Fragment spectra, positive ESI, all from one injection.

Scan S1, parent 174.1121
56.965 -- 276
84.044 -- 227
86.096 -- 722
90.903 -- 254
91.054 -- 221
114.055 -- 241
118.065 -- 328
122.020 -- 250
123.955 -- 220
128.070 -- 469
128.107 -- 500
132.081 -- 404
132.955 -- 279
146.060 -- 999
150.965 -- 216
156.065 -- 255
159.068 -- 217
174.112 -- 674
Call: C8H16NO3+; most likely C8H15NO3 as [M+H]+. No structure assigned. Elutes at 355 s.

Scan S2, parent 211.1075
55.054 -- 85 = C4H7+
67.054 -- 69 = C5H7+
69.070 -- 92 = C5H9+
70.065 -- 591 = C4H8N+
81.033 -- 74 = C5H5O+
81.070 -- 153 = C6H9+
84.044 -- 80 = C4H6NO+
84.081 -- 62 = C5H10N+
86.096 -- 659 = C5H12N+
91.054 -- 66 = C7H7+
95.085 -- 90 = C7H11+
98.060 -- 438 = C5H8NO+
114.091 -- 89 = C6H12NO+ (C4H3NO2 lost)
137.046 -- 69
138.128 -- 129
183.149 -- 127
193.973 -- 999
211.109 -- 165 = C10H15N2O3+ precursor
Call: Ion formula probably C10H15N2O3+. Elutes at 352 s.

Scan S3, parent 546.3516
57.070 -- 45 = C4H9+
60.081 -- 58 = C3H10N+
67.054 -- 12
71.073 -- 26
71.085 -- 26
71.922 -- 15
86.096 -- 244 = C5H12N+
104.107 -- 999 = C5H14NO+
146.981 -- 111 = C2H5NaO4P+
171.924 -- 11
341.305 -- 47 = C21H41O3+
390.892 -- 13
412.371 -- 11
487.279 -- 322 = C23H45NaO7P+ (C3H9N lost)
546.352 -- 213 = C26H54NNaO7P+ precursor
Call: C26H54NNaO7P+; most likely C26H54NO7P as [M+Na]+. No structure assigned. Likely class: Glycerophospholipids. Elutes at 333 s.

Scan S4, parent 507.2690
57.034 -- 34 = C3H5O+
57.070 -- 191 = C4H9+
67.054 -- 36 = C5H7+
71.086 -- 100 = C5H11+
81.070 -- 26 = C6H9+
85.101 -- 32 = C6H13+
85.932 -- 24
92.943 -- 24
95.085 -- 55 = C7H11+
176.992 -- 226 = C3H7NaO5P+
195.003 -- 406 = C3H9NaO6P+
201.792 -- 25
216.845 -- 23
313.274 -- 232 = C19H37O3+
353.266 -- 23 = C19H38NaO4+
415.219 -- 31
489.257 -- 55 = C22H43NaO8P+ (H2O lost)
507.268 -- 999 = C22H45NaO9P+ precursor
Call: Probably LPG 16:0, C22H45O9P, as [M+Na]+. Elutes at 334 s.

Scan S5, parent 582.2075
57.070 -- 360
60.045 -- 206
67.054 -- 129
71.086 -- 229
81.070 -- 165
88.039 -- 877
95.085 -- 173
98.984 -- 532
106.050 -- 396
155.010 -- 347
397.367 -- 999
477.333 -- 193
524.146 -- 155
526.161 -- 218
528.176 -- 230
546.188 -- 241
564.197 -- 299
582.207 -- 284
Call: Precursor loses H2O to 564.197, 2 H2O to 546.188, 3 H2O to 528.176. Low-mass fragments fit 106.050 C3H8NO3+, 95.085 C7H11+, 88.039 C3H6NO2+, 81.070 C6H9+, 71.086 C5H11+, 67.054 C5H7+, 60.045 C2H6NO+, 57.070 C4H9+. Elutes at 343 s.

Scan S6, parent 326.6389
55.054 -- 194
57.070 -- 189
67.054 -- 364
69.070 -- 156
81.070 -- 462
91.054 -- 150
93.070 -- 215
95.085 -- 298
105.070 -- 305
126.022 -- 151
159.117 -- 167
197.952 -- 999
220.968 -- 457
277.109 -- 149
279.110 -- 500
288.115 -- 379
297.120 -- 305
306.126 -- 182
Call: Low-mass fragments fit 105.070 C8H9+, 95.085 C7H11+, 93.070 C7H9+, 91.054 C7H7+, 81.070 C6H9+, 69.070 C5H9+, 67.054 C5H7+, 57.070 C4H9+, 55.054 C4H7+. Possible markers: 91.054 (benzyl or tropylium). Elutes at 356 s.

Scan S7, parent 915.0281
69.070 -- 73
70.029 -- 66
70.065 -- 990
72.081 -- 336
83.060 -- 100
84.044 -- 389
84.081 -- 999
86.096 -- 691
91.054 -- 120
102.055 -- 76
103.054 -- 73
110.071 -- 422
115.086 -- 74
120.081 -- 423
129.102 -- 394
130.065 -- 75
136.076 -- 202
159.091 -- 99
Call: Low-mass fragments fit 136.076 C8H10NO+, 130.065 C9H8N+, 129.102 C6H13N2O+, 120.081 C8H10N+, 115.086 C5H11N2O+, 110.071 C5H8N3+, 103.054 C8H7+, 102.055 C4H8NO2+, 91.054 C7H7+, 86.096 C5H12N+, 84.081 C5H10N+, 84.044 C4H6NO+, 83.060 C4H7N2+, 72.081 C4H10N+, 70.065 C4H8N+, 70.029 C3H4NO+, 69.070 C5H9+. Possible markers: 136.076 (tyrosine immonium), 120.081 (phenylalanine immonium), 110.071 (histidine immonium). Elutes at 350 s.

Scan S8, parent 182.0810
55.054 -- 181 = C4H7+
70.065 -- 168 = C4H8N+
83.085 -- 204 = C6H11+ (C3HNO3 lost)
91.054 -- 186 = C7H7+ benzyl/tropylium
97.076 -- 173
100.112 -- 208
110.071 -- 133
111.044 -- 195 = C6H7O2+ (C3H5NO lost)
112.087 -- 170
112.967 -- 149
119.049 -- 283 = C8H7O+ (CH5NO2 lost)
123.044 -- 474 = C7H7O2+ (C2H5NO lost)
123.092 -- 136
136.076 -- 999 = C8H10NO+ tyrosine immonium
136.087 -- 206
140.082 -- 133
165.054 -- 327 = C9H9O3+ (NH3 lost)
182.080 -- 147 = C9H12NO3+ precursor
Call: [M+H]+ of C9H11NO3, probably Tyrosine, NC(Cc1ccc(O)cc1)C(=O)O. Likely class: Carboxylic acids and derivatives. Elutes at 322 s.
Candidates for C9H11NO3 [M+H]+, with the chance of each: Tyrosine, NC(Cc1ccc(O)cc1)C(=O)O 88%; other 12%

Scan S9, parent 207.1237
56.050 -- 216 = C3H6N+
70.065 -- 231 = C4H8N+
73.065 -- 206 = C4H9O+
81.045 -- 220 = C4H5N2+
83.060 -- 436 = C4H7N2+
95.060 -- 300 = C5H7N2+
97.076 -- 218 = C5H9N2+
115.964 -- 253
120.081 -- 258 = C8H10N+ (C2H5N3O lost)
122.071 -- 204 = C6H8N3+ (C4H7NO lost)
123.092 -- 182 = C7H11N2+ (C3H4N2O lost)
124.087 -- 471 = C6H10N3+ (C4H5NO lost)
137.082 -- 492 = C6H9N4+ (C4H6O lost)
148.087 -- 487 = C8H10N3+ (C2H5NO lost)
164.118 -- 238 = C9H14N3+ (HNCO lost)
165.113 -- 999 = C8H13N4+ (C2H2O lost)
179.093 -- 210 = C8H11N4O+ (C2H4 lost)
207.125 -- 515 = C10H15N4O+ precursor
Call: C10H15N4O+; most likely C10H14N4O as [M+H]+. No structure assigned. Elutes at 322 s.

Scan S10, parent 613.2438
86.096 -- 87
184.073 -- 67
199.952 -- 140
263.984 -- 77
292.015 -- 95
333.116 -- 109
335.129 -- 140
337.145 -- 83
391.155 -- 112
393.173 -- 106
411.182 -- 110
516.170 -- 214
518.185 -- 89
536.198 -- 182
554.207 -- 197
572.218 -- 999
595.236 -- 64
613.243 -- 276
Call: Low-mass fragments fit 86.096 C5H12N+. Candidate ion formulas, none certain: C27H42N4O8PS+, score 0.13. Elutes at 340 s.

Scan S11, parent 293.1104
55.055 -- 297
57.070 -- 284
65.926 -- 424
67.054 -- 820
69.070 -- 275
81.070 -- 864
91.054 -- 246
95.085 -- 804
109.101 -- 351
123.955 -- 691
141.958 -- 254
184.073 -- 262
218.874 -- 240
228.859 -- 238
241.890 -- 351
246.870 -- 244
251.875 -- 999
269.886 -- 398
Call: Low-mass fragments fit 109.101 C8H13+, 95.085 C7H11+, 91.054 C7H7+, 81.070 C6H9+, 69.070 C5H9+, 67.054 C5H7+, 57.070 C4H9+, 55.055 C4H7+. Possible markers: 91.054 (benzyl or tropylium). Elutes at 344 s.

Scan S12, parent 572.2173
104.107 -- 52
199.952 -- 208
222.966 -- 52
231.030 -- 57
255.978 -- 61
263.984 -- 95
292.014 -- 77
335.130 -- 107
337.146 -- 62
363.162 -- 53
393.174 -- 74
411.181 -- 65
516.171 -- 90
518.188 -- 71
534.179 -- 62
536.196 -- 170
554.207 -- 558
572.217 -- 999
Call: Precursor loses H2O to 554.207, 2 H2O to 536.196. Low-mass fragments fit 104.107 C5H14NO+. Elutes at 341 s.

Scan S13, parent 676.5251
55.054 -- 95 = C4H7+
57.034 -- 81 = C3H5O+
57.070 -- 273 = C4H9+
67.054 -- 140 = C5H7+
69.070 -- 102 = C5H9+
71.086 -- 191 = C5H11+
79.054 -- 58 = C6H7+
81.070 -- 146 = C6H9+
83.085 -- 94 = C6H11+
85.101 -- 111 = C6H13+
86.096 -- 59 = C5H12N+
95.086 -- 155 = C7H11+
184.073 -- 157 = C5H15NO4P+
266.285 -- 113 = C18H36N+
282.279 -- 217 = C18H36NO+
292.299 -- 75 = C20H38N+
313.273 -- 999 = C19H37O3+
364.260 -- 256 = C18H39NO4P+
Call: Ion formula probably C37H75NO7P+. Likely class: Glycerophospholipids. Elutes at 333 s.

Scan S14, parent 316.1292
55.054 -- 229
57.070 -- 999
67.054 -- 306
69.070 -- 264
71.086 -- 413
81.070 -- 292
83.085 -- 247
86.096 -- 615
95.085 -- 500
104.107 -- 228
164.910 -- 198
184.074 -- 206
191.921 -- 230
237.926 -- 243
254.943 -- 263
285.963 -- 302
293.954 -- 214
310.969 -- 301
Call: Low-mass fragments fit 104.107 C5H14NO+, 95.085 C7H11+, 86.096 C5H12N+, 83.085 C6H11+, 81.070 C6H9+, 71.086 C5H11+, 69.070 C5H9+, 67.054 C5H7+, 57.070 C4H9+, 55.054 C4H7+. Possible markers: 104.107 (choline). Elutes at 343 s.

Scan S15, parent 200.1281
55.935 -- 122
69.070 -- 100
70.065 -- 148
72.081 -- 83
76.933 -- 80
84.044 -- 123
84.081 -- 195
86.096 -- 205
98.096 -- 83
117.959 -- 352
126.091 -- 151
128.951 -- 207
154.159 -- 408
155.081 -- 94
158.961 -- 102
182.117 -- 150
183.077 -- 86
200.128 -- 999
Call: Ion formula probably C10H18NO3+. Elutes at 344 s.

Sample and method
Sample origin: Mus musculus
Mass spectrometer: Q Exactive
Material: stomach tissue
Stomach position: left
Health: uninfected
Method: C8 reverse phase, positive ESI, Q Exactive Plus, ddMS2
Time: 12 days
Title: Mice GIMap Stomach Positive
MassIVE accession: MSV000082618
